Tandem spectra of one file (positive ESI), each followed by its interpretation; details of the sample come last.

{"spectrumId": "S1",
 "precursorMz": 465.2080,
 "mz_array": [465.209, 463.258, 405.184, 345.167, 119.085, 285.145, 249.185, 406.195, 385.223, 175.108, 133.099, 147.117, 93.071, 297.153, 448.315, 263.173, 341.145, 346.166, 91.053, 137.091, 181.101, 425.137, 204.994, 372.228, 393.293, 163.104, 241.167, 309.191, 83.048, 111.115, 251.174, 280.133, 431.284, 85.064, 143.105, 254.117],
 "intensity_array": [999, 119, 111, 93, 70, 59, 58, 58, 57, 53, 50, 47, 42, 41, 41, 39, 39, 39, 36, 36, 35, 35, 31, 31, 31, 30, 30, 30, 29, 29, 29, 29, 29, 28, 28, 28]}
Best ion formula, uncertain: C22H34NaO9+. A better scan would help confirm this. (p = 0.79). It comes off at 298 s.
Peak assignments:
  85.064 = C5H9O+
  91.053 = C7H7+
  111.115 = C8H15+
  119.085 = C9H11+
  137.091 = C7H14NaO+
  143.105 = C8H15O2+
  147.117 = C11H15+
  175.108 = C10H16NaO+
  181.101 = C14H13+
  249.185 = C16H25O2+
  285.145 = C16H22NaO3+ (C6H12O6 lost)
  297.153 = C12H25O8+ (C10H9NaO lost)
  309.191 = C14H29O7+ (C8H5NaO2 lost)
  405.184 = C20H30NaO7+ (C2H4O2 lost)
  465.209 = C22H34NaO9+ precursor

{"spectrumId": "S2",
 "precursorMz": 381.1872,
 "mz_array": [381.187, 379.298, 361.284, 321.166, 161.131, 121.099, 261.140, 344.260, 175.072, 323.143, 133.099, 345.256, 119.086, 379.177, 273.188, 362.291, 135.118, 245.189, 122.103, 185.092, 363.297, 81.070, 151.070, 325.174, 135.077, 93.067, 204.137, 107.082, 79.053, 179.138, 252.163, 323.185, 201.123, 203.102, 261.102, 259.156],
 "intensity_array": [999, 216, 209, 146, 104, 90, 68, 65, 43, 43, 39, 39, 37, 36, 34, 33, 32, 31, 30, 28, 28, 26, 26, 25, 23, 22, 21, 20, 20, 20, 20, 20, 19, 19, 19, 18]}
Likely formula C18H30O7 ([M+Na]+, ion C18H30NaO7+). It comes off at 289 s.

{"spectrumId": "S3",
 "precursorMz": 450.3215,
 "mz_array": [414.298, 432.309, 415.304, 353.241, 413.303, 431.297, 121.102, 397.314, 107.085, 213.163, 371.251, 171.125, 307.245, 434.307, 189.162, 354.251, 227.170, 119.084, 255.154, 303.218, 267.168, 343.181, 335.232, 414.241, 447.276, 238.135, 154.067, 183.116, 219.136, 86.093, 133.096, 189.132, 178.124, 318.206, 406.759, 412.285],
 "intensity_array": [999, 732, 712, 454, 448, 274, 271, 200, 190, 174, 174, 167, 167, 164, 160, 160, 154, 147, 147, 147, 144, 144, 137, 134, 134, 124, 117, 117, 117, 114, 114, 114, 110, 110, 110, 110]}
Tentatively CC(CCC(=O)OCCN)C1CCC2C3C(O)CC4CC(O)CCC4(C)C3CC(=O)C12C (C26H43NO5, [M+H]+). (p = 0.50). It comes off at 294 s.
Possible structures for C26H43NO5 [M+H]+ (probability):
  CC(CCC(=O)OCCN)C1CCC2C3C(O)CC4CC(O)CCC4(C)C3CC(=O)C12C (50%)
  CC(CCC(=O)NCCO)C1CCC2C3C(O)CC4CC(O)CCC4(C)C3CC(=O)C12C (in silico) (4%)
  none of these (46%)
Peak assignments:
  107.085 = C8H11+
  119.084 = C9H11+
  183.116 = C14H15+
  189.162 = C14H21+
  213.163 = C16H21+
  219.136 = C14H19O2+
  255.154 = C14H23O4+ (C12H21NO lost)
  307.245 = C16H35O5+ (C10H9N lost)
  318.206 = C19H28NO3+ (C7H16O2 lost)
  335.232 = C24H31O+ (C2H13NO4 lost)
  353.241 = C24H33O2+ (C2H11NO3 lost)
  414.298 = C26H40NO3+ (2 H2O lost)
  432.309 = C26H42NO4+ (H2O lost)

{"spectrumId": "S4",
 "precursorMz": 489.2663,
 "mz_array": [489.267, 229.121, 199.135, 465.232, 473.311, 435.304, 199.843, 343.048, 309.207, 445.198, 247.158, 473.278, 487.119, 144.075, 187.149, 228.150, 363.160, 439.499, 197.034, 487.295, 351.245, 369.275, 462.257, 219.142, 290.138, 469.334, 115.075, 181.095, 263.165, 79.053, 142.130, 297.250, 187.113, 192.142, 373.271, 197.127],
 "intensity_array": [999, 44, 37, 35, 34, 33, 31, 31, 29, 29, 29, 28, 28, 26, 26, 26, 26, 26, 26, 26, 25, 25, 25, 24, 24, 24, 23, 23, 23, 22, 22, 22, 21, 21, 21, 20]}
Best ion formula, uncertain: C22H42NaO10+. A better scan would help confirm this. It comes off at 308 s.

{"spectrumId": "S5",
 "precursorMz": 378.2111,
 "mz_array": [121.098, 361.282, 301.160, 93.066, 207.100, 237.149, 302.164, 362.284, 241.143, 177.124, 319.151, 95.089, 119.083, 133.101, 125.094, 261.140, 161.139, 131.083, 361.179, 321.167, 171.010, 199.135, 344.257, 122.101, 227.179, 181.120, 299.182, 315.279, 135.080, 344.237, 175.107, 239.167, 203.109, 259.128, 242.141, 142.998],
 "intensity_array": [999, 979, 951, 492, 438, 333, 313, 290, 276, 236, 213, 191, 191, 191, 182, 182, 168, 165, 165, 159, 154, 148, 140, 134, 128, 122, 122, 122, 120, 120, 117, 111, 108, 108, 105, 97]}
Composition C17H32NO8+; not identified further. A better scan would help confirm this. Some main peaks are unassigned, so the spectrum may be mixed. It comes off at 287 s.

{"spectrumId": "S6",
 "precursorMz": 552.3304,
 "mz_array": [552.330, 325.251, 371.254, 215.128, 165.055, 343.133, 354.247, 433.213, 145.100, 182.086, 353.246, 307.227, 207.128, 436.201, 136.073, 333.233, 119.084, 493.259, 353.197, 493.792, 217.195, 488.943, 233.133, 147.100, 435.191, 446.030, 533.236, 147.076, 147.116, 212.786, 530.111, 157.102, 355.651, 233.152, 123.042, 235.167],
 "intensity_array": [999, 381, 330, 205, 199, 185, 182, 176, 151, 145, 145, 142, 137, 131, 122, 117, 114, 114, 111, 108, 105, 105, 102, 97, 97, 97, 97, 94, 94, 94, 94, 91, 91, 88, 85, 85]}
Best ion formula, uncertain: C33H46NO6+. A better scan would help confirm this. (p = 0.87). It comes off at 300 s.
Peak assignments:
  119.084 = C9H11+
  123.042 = C7H7O2+
  136.073 = C8H10NO+
  145.100 = C11H13+
  147.100 = C7H15O3+
  147.116 = C11H15+
  165.055 = C9H9O3+
  215.128 = C11H19O4+
  217.195 = C16H25+
  233.152 = C15H21O2+
  235.167 = C15H23O2+
  325.251 = C23H33O+
  353.246 = C24H33O2+ (C9H13NO4 lost)
  371.254 = C24H35O3+ (C9H11NO3 lost)
  493.259 = C30H37O6+ (C3H9N lost)
  552.330 = C33H46NO6+ precursor

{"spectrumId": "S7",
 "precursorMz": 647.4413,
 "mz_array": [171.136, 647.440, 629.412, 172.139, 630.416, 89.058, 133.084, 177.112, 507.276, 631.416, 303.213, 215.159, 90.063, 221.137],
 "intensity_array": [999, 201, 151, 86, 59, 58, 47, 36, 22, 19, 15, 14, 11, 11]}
Best ion formula, uncertain: C36H64NaO8+. A better scan would help confirm this. (p = 0.64). It comes off at 309 s.
Peak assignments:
  171.136 = C10H19O2+
  647.440 = C36H64NaO8+ precursor

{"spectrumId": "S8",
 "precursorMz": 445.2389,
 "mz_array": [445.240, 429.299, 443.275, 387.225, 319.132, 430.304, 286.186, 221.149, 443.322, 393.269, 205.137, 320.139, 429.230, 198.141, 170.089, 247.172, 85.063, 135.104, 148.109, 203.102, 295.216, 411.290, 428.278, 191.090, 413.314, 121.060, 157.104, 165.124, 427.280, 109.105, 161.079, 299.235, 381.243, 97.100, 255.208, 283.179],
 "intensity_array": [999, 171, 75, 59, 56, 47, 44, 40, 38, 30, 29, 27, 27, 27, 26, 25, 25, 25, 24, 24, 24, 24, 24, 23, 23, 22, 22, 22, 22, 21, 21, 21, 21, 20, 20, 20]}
Composition C20H38NaO9+; not identified further. A better scan would help confirm this. It comes off at 307 s.

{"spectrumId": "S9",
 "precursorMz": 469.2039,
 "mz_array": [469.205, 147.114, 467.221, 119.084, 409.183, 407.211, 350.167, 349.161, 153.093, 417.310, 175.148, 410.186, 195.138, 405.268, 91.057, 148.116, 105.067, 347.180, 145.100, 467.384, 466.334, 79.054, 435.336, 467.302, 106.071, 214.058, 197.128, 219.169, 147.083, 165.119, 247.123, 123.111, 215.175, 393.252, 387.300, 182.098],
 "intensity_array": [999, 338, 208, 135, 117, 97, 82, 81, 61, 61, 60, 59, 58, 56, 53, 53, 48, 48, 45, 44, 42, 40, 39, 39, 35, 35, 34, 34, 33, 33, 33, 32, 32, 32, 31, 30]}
Best ion formula, uncertain: C21H34NaO10+. A better scan would help confirm this. (p = 0.81). It comes off at 300 s.
Peak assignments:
  79.054 = C6H7+
  145.100 = C11H13+
  175.148 = C13H19+
  195.138 = C12H19O2+
  219.169 = C13H24NaO+
  469.205 = C21H34NaO10+ precursor

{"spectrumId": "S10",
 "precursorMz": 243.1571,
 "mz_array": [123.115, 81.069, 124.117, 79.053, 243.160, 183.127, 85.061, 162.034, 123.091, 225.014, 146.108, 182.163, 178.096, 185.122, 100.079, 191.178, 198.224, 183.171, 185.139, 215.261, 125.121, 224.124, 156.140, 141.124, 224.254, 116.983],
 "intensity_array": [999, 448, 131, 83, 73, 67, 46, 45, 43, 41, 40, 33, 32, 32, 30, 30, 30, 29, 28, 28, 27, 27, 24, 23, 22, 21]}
Likely formula C13H22O4 ([M+H]+, ion C13H23O4+). A better scan would help confirm this. (p = 0.88). It comes off at 309 s.
Peak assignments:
  79.053 = C6H7+ (C7H16O4 lost)
  81.069 = C6H9+ (C7H14O4 lost)
  123.115 = C9H15+ (C4H8O4 lost)
  243.160 = C13H23O4+ precursor

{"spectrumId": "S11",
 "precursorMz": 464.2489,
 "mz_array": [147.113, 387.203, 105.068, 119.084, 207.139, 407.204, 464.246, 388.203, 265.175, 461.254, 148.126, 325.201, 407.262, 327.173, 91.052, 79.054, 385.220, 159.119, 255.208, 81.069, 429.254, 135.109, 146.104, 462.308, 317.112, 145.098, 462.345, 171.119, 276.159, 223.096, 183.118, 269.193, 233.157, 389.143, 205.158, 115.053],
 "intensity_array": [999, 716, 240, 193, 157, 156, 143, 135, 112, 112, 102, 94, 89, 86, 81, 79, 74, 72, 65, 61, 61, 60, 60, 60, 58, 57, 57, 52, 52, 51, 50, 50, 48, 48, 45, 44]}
Best ion formula, uncertain: C21H38NO10+. It comes off at 301 s.

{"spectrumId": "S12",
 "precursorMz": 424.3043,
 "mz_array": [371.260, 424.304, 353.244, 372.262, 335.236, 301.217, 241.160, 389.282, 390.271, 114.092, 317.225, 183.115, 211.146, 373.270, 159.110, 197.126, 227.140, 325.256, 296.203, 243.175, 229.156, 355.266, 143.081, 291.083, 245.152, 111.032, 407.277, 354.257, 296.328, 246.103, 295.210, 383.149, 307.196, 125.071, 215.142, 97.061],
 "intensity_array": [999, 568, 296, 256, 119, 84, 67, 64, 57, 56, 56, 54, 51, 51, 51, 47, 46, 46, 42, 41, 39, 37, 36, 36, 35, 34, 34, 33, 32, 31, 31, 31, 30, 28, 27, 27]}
Likely formula C24H38O5 ([M+NH4]+, ion C24H42NO5+). It comes off at 287 s.

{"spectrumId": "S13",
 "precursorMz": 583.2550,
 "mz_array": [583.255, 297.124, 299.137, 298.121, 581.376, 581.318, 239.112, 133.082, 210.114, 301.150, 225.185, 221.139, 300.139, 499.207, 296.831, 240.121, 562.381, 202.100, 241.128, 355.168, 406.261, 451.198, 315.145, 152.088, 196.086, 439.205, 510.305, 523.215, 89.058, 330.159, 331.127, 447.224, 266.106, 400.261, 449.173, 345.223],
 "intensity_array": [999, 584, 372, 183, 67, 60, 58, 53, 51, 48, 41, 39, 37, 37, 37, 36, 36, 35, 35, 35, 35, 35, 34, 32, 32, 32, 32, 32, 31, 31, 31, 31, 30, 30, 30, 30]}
Best ion formula, uncertain: C33H35N4O6+. (p = 0.77). It comes off at 294 s.
Possible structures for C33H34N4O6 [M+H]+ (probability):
  C=CC1=C(C)C(=O)NC1=Cc1[nH]c(Cc2[nH]c3c(c2CCC(=O)O)C(C)C2=C(C=C)C(=O)NC2=C3)c(CCC(=O)O)c1C (19%)
  COc1cn2c(c(Cc3c4n(cc(OC)c3=O)-c3c(ccnc3CC(C)C)C4O)c1=O)C(=O)c1ccnc(CC(C)C)c1-2 (in silico) (5%)
  none of these (76%)
Peak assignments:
  196.086 = C12H10N3+
  225.185 = C14H25O2+
  239.112 = C10H15N4O3+
  240.121 = C12H18NO4+
  241.128 = C10H17N4O3+
  298.121 = C21H16NO+
  299.137 = C17H19N2O3+
  330.159 = C21H20N3O+
  355.168 = C25H23O2+
  523.215 = C32H31N2O5+ (CH4N2O lost)
  583.255 = C33H35N4O6+ precursor

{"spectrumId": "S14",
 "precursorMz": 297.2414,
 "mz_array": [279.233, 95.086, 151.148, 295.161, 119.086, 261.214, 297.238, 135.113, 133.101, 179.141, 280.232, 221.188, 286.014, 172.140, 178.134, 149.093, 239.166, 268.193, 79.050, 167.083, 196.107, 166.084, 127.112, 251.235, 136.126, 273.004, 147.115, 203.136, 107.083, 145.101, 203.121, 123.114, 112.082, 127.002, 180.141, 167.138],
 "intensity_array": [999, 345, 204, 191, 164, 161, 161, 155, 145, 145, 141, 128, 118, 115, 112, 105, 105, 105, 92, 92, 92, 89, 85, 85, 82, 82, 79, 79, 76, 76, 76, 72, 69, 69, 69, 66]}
Composition C18H33O3+; not identified further. It comes off at 296 s.

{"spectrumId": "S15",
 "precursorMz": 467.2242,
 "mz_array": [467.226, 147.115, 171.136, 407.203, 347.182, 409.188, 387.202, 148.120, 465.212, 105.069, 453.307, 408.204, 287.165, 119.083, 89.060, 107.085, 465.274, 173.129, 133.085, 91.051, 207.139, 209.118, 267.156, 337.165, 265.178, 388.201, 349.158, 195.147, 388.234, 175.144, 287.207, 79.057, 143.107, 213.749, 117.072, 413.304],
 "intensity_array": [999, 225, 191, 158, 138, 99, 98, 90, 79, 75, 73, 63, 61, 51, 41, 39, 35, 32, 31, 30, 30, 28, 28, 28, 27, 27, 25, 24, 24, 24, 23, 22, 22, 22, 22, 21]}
Best ion formula, uncertain: C22H36NaO9+. A better scan would help confirm this. (p = 0.75). It comes off at 303 s.
Peak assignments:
  89.060 = C4H9O2+
  105.069 = C8H9+
  107.085 = C8H11+
  133.085 = C6H13O3+
  143.107 = C8H15O2+
  171.136 = C10H19O2+
  209.118 = C12H17O3+
  265.178 = C16H25O3+
  337.165 = C18H25O6+ (C4H11NaO3 lost)
  349.158 = C17H26NaO6+ (C5H10O3 lost)
  467.226 = C22H36NaO9+ precursor

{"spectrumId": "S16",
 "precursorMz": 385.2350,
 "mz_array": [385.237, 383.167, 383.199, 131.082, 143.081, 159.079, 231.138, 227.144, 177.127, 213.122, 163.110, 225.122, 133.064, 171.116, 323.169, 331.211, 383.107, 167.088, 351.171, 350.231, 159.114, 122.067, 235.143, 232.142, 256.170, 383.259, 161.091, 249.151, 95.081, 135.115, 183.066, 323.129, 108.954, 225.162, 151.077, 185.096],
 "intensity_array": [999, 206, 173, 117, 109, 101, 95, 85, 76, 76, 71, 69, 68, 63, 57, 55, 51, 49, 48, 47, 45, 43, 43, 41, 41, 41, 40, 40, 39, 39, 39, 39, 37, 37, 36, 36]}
Composition C24H33O4+; not identified further. A better scan would help confirm this. It comes off at 293 s.

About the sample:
Organism: Homo sapiens
Mass spectrometer: maXis
Preparation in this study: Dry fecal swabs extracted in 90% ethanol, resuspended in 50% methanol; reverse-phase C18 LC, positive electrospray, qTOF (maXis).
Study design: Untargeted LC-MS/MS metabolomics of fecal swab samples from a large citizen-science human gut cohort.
Clinical group: healthy
Extract: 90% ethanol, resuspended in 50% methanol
Material: feces
Title: AmericanGut3K dataset
Accession: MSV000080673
